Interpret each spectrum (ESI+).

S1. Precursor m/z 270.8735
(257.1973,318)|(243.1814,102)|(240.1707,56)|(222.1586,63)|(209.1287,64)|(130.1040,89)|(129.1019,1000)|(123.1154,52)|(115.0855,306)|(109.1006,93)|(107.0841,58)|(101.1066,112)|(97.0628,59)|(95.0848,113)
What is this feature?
Formula: undetermined. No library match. Observed at 6.0 min.

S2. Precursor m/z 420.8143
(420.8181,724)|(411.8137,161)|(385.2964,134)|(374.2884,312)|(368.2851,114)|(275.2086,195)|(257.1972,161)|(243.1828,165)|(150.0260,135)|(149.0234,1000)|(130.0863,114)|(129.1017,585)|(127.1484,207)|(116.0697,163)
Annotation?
Low-mass fragments fit 127.1484 C9H19+, 116.0697 C5H10NO2+. Formula: undetermined. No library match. Observed at 6.0 min.

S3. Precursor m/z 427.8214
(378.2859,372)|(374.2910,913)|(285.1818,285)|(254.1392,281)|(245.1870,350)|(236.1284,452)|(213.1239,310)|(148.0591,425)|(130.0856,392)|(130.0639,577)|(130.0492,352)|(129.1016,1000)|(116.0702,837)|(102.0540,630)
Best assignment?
Low-mass fragments fit 116.0702 C5H10NO2+, 102.0540 C4H8NO2+. Formula: undetermined. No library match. Observed at 6.0 min.

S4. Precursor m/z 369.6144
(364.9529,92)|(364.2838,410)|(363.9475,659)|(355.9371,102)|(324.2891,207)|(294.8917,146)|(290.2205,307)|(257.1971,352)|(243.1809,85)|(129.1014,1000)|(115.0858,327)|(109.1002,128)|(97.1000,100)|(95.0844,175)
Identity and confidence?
Low-mass fragments fit 115.0858 C5H11N2O+, 97.1000 C7H13+. Formula: undetermined. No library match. Observed at 6.0 min.

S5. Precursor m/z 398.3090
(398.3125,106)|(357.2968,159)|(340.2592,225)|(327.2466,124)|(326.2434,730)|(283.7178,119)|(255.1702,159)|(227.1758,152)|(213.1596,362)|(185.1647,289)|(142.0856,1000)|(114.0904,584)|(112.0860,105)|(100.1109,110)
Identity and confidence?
Low-mass fragments fit 100.1109 C6H14N+. Formula: undetermined. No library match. Observed at 6.0 min.

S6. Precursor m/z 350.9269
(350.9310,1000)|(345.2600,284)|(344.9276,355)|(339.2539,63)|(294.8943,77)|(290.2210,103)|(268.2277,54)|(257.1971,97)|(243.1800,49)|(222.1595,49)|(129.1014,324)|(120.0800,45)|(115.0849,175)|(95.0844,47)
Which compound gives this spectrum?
Low-mass fragments fit 115.0849 C5H11N2O+. Formula: undetermined. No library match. Observed at 6.0 min.

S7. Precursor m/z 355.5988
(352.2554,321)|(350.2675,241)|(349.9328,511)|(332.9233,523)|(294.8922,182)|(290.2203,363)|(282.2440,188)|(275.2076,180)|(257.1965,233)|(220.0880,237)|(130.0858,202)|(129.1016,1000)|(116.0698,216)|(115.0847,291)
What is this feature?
Low-mass fragments fit 116.0698 C5H10NO2+, 115.0847 C5H11N2O+. Formula: undetermined. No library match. Observed at 6.0 min.

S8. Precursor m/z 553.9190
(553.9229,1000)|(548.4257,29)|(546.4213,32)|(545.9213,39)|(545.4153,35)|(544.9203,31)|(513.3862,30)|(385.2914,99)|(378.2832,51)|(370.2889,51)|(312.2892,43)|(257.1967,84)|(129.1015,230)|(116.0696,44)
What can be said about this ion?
Low-mass fragments fit 116.0696 C5H10NO2+. Formula: undetermined. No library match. Observed at 6.0 min.

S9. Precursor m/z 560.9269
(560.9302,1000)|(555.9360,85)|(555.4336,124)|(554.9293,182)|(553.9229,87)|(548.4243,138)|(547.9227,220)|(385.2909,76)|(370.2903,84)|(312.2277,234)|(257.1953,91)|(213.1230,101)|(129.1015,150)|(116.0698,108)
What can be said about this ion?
Low-mass fragments fit 116.0698 C5H10NO2+. Formula: undetermined. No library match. Observed at 6.1 min.

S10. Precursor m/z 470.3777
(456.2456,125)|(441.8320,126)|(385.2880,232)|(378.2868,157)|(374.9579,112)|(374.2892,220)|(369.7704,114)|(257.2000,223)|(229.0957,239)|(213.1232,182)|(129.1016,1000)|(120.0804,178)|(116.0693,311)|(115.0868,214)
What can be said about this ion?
Low-mass fragments fit 116.0693 C5H10NO2+, 115.0868 C5H11N2O+. Formula: undetermined. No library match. Observed at 6.1 min.

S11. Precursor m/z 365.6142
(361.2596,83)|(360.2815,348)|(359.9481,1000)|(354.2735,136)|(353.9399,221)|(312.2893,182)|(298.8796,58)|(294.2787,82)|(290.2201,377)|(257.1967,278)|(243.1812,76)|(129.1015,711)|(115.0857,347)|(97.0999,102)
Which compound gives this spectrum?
Low-mass fragments fit 115.0857 C5H11N2O+, 97.0999 C7H13+. Formula: undetermined. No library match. Observed at 6.1 min.

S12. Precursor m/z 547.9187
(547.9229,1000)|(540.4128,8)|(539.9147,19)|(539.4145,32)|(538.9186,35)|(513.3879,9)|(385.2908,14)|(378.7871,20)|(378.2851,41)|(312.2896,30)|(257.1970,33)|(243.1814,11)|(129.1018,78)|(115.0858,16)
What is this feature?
Low-mass fragments fit 115.0858 C5H11N2O+. Formula: undetermined. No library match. Observed at 6.1 min.

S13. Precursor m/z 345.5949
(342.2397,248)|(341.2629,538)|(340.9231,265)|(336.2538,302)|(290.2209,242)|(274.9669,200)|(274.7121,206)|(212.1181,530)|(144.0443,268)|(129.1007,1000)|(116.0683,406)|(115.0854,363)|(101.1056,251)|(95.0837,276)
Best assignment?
Low-mass fragments fit 116.0683 C5H10NO2+, 115.0854 C5H11N2O+, 101.1056 C5H13N2+. Formula: undetermined. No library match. Observed at 6.1 min.

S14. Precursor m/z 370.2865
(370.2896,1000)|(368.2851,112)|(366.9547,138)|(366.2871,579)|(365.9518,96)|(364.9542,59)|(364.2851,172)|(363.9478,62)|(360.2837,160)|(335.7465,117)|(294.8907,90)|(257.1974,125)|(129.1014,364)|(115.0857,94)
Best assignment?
Low-mass fragments fit 115.0857 C5H11N2O+. Formula: undetermined. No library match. Observed at 6.1 min.

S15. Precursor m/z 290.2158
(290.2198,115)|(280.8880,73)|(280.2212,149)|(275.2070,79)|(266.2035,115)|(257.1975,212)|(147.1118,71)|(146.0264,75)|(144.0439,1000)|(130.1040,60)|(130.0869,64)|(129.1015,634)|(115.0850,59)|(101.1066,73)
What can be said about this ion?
Low-mass fragments fit 115.0850 C5H11N2O+, 101.1066 C5H13N2+. Formula: undetermined. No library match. Observed at 6.1 min.

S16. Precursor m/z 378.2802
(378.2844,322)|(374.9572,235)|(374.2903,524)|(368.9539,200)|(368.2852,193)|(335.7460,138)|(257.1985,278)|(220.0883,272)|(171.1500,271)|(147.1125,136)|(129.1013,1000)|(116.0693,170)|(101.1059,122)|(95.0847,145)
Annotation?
Low-mass fragments fit 171.1500 C9H19N2O+, 116.0693 C5H10NO2+, 101.1059 C5H13N2+. Formula: undetermined. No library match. Observed at 6.2 min.

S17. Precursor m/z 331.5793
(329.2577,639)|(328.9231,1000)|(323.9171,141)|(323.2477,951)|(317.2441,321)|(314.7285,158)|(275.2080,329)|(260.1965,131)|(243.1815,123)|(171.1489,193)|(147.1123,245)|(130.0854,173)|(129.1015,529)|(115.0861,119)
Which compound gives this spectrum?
Low-mass fragments fit 115.0861 C5H11N2O+. Formula: undetermined. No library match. Observed at 6.2 min.

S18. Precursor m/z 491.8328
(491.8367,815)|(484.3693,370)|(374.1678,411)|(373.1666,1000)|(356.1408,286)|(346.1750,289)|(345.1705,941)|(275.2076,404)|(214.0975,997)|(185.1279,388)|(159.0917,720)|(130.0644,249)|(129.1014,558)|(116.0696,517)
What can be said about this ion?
Low-mass fragments fit 116.0696 C5H10NO2+. Formula: undetermined. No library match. Observed at 6.2 min.

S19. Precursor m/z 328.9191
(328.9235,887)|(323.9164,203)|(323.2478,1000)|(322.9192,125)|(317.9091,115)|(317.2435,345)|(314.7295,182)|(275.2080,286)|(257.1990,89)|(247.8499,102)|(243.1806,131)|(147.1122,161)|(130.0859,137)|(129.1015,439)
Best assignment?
Formula: undetermined. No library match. Observed at 6.2 min.

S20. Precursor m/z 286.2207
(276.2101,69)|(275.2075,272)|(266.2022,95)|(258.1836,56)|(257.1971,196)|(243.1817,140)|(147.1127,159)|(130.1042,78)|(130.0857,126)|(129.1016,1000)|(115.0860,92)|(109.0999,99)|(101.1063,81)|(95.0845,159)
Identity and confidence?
Low-mass fragments fit 115.0860 C5H11N2O+, 101.1063 C5H13N2+. Formula: undetermined. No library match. Observed at 6.2 min.

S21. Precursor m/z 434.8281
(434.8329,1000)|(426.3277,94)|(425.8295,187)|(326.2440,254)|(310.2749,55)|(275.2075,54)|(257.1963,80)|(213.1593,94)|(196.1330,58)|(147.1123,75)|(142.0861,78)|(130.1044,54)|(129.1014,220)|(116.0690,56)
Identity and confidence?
Low-mass fragments fit 116.0690 C5H10NO2+. Formula: undetermined. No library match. Observed at 6.2 min.

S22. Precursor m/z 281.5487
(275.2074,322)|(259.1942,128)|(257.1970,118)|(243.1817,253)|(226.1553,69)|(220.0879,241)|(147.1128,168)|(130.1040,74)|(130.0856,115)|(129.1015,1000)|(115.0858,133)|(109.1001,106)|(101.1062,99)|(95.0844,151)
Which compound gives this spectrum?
Formula: undetermined. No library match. Observed at 6.2 min.

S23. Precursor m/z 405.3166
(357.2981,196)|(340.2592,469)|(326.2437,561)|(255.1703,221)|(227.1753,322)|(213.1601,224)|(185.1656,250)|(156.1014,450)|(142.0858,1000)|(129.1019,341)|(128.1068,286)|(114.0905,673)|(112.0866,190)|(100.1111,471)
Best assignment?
Low-mass fragments fit 100.1111 C6H14N+. Formula: undetermined. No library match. Observed at 6.3 min.

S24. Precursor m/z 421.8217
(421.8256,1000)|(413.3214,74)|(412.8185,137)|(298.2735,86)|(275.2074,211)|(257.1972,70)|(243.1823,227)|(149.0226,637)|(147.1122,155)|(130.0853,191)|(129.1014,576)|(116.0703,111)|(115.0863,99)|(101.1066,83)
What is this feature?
Low-mass fragments fit 116.0703 C5H10NO2+, 115.0863 C5H11N2O+, 101.1066 C5H13N2+. Formula: undetermined. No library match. Observed at 6.3 min.

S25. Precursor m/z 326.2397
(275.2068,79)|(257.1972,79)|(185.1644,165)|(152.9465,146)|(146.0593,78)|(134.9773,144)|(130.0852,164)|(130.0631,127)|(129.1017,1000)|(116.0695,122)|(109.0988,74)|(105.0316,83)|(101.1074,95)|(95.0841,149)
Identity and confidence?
Low-mass fragments fit 116.0695 C5H10NO2+, 101.1074 C5H13N2+. Formula: undetermined. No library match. Observed at 6.3 min.

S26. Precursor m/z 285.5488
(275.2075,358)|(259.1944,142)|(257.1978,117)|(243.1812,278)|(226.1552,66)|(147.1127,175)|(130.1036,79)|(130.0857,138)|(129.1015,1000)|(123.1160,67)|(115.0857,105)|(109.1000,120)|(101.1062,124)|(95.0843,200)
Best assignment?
Formula: undetermined. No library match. Observed at 6.3 min.

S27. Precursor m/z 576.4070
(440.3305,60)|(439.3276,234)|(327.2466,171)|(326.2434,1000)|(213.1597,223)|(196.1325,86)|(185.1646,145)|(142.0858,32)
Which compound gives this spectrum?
C31H54N5O5+; most likely C31H53N5O5 as [M+H]+. No structure assigned. Likely class: Carboxylic acids and derivatives. Observed at 6.3 min.
Structure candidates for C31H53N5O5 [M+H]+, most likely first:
- CNC(C(=O)NC(C(=O)N(C)C(C(=O)N(C)C(C(=O)NCCc1ccc(O)cc1)C(C)C)C(C)C)C(C)C)C(C)C 0.22
- CNC(C(=O)NC(C(=O)N(C)C(C(=O)N(C)C(C(=O)NCCc1ccccc1O)C(C)C)C(C)C)C(C)C)C(C)C (in silico) 0.06
- something else 0.72
Fragment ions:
- 213.1597: C11H21N2O2+
- 196.1325: C11H18NO2+
- 185.1646: C10H21N2O+

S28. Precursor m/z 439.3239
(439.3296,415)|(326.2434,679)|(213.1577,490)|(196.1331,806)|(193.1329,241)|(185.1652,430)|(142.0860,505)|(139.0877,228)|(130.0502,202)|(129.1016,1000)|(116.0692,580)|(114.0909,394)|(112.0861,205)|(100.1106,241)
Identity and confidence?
Low-mass fragments fit 116.0692 C5H10NO2+, 100.1106 C6H14N+. Formula: undetermined. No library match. Observed at 6.3 min.

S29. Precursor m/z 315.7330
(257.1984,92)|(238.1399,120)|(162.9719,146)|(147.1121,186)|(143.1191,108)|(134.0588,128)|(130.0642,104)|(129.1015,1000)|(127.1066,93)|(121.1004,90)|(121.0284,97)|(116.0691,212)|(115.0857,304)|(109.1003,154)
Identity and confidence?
Low-mass fragments fit 115.0857 C5H11N2O+. Formula: undetermined. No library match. Observed at 6.3 min.

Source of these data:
Sample origin: Photorhabdus or Xenorhabdus
MS platform: impact
Preparation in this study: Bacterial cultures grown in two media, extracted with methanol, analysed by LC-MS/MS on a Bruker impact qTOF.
Extract: methanol
Material: bacterial culture extract
Method: Bruker impact qTOF LC-MS/MS
Project: PhotoXeno Thai screen
Keywords: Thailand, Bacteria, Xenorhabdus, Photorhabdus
